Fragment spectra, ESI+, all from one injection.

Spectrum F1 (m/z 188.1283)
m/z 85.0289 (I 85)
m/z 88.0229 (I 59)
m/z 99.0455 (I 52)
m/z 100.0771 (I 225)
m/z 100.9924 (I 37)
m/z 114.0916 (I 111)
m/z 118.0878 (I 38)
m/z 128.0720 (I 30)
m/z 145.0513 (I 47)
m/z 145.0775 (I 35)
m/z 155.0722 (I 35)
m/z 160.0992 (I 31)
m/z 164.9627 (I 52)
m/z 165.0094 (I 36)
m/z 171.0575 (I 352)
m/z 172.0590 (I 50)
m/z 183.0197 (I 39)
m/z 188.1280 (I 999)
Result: The ion is C9H18NO3+. A better scan would help confirm this. RT = 25 s

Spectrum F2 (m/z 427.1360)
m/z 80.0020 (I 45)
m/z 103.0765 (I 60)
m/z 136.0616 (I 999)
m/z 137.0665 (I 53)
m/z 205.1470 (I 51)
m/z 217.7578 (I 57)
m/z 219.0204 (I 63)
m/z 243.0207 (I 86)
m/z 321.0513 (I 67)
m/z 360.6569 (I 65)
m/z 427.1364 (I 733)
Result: Tentative composition C18H28KO9+. Another ion of the same compound would help confirm this. Much of the strong signal is not assigned to this ion. RT = 27 s

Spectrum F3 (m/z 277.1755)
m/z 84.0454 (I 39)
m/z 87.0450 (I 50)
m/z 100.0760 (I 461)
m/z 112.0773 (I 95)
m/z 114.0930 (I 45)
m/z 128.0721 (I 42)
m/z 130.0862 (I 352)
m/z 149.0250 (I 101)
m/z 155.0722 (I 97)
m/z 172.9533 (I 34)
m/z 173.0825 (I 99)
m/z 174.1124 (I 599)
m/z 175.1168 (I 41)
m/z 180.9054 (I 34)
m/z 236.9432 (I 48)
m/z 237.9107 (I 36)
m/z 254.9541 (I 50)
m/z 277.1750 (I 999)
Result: Likely formula C12H24N2O5 ([M+H]+, ion C12H25N2O5+). Likely class: Oxazinanes. A better scan would help confirm this. Estimated probability 0.86. RT = 27 s.
Ranked candidates for C12H24N2O5 [M+H]+: [O-][N+]1(CCOCC[N+]2([O-])CCOCC2)CCOCC1 (in silico) (13%); 4-[2-(2-morpholin-4-yloxyethoxy)ethoxy]morpholine, C(CON1CCOCC1)OCCON1CCOCC1 (3%); something else (84%)
Fragment ions: m/z 84.0454 C4H6NO+; m/z 87.0450 C4H7O2+; m/z 100.0760 C5H10NO+; m/z 112.0773 C6H10NO+; m/z 114.0930 C6H12NO+; m/z 128.0721 C6H10NO2+; m/z 130.0862 C6H12NO2+; m/z 149.0250 C8H5O3+; m/z 174.1124 C8H16NO3+; m/z 277.1750 C12H25N2O5+ precursor

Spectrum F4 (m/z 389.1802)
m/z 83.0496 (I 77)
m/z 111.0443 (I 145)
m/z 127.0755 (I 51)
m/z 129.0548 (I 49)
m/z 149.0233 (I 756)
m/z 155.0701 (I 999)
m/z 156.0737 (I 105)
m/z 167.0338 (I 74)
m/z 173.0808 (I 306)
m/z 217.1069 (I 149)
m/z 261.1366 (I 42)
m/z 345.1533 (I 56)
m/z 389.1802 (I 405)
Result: Tentatively 1,4,7,14,17-pentaoxacyclotricosane-8,13,18,23-tetrone, O=C1CCCCC(=O)OCCOC(=O)CCCCC(=O)OCCOCCO1 (C18H28O9, [M+H]+). Estimated probability 0.65. RT = 27 s.
Ranked candidates for C18H28O9 [M+H]+: 1,4,7,14,17-pentaoxacyclotricosane-8,13,18,23-tetrone, O=C1CCCCC(=O)OCCOC(=O)CCCCC(=O)OCCOCCO1 (65%); something else (35%)
Fragment ions: m/z 83.0496 C5H7O+; m/z 111.0443 C6H7O2+; m/z 127.0755 C7H11O2+; m/z 129.0548 C6H9O3+; m/z 149.0233 C8H5O3+; m/z 167.0338 C8H7O4+; m/z 217.1069 C10H17O5+; m/z 261.1366 C12H21O6+; m/z 345.1533 C16H25O8+; m/z 389.1802 C18H29O9+ precursor

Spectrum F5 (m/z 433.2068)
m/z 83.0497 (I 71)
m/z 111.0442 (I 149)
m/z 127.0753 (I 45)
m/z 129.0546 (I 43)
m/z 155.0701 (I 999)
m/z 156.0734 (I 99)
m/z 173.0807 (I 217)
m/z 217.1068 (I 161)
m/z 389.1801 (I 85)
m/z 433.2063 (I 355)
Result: Tentatively 1,4,7,14,17,20-hexaoxacyclohexacosane-8,13,21,26-tetrone, O=C1CCCCC(=O)OCCOCCOC(=O)CCCCC(=O)OCCOCCO1 (C20H32O10, [M+H]+). Likely class: Carboxylic acids and derivatives. Estimated probability 0.67. RT = 24 s.
Ranked candidates for C20H32O10 [M+H]+: 1,4,7,14,17,20-hexaoxacyclohexacosane-8,13,21,26-tetrone, O=C1CCCCC(=O)OCCOCCOC(=O)CCCCC(=O)OCCOCCO1 (67%); something else (33%)
Fragment ions: m/z 83.0497 C5H7O+; m/z 111.0442 C6H7O2+; m/z 127.0753 C7H11O2+; m/z 129.0546 C6H9O3+; m/z 217.1068 C10H17O5+; m/z 389.1801 C18H29O9+; m/z 433.2063 C20H33O10+ precursor

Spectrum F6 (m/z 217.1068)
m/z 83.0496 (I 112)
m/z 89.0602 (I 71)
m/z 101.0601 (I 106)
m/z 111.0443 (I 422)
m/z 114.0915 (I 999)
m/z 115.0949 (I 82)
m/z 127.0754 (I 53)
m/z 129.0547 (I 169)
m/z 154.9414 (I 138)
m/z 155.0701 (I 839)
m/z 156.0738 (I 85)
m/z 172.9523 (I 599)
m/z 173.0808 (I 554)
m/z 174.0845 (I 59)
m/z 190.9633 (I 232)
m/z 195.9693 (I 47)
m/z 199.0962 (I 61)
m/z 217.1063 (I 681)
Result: Tentative composition C10H17O5+. Estimated probability 0.53. RT = 24 s.
Fragment ions: m/z 83.0496 C5H7O+; m/z 89.0602 C4H9O2+; m/z 101.0601 C5H9O2+; m/z 111.0443 C6H7O2+; m/z 127.0754 C7H11O2+; m/z 129.0547 C6H9O3+; m/z 199.0962 C10H15O4+; m/z 217.1063 C10H17O5+ precursor

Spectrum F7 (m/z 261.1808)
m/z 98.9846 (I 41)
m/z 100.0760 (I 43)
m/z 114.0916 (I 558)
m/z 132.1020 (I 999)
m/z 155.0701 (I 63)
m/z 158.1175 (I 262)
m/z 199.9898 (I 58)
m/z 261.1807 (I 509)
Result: Tentative composition C12H25N2O4+. Estimated probability 0.85. RT = 23 s.
Fragment ions: m/z 100.0760 C5H10NO+; m/z 114.0916 C6H12NO+; m/z 132.1020 C6H14NO2+; m/z 158.1175 C8H16NO2+; m/z 261.1807 C12H25N2O4+ precursor

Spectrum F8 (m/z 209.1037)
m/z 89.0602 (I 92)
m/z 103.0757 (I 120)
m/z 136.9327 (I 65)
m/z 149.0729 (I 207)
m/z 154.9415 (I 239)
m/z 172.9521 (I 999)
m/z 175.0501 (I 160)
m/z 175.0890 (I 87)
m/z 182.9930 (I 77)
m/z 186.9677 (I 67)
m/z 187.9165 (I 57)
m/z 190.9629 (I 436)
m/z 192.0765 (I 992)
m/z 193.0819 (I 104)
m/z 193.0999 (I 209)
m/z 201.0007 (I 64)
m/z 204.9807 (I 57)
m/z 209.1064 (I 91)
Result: The ion is C9H13N4O2+. A better scan would help confirm this. Much of the strong signal is not assigned to this ion. RT = 23 s

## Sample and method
Species: Homo sapiens
MS platform: Q Exactive
Preparation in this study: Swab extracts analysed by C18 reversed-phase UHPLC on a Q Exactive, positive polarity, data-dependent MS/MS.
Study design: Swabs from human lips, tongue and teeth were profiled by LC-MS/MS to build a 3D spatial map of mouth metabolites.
Method: C18 RP-UHPLC, Q Exactive, positive mode
Material: mouth swab
Dataset: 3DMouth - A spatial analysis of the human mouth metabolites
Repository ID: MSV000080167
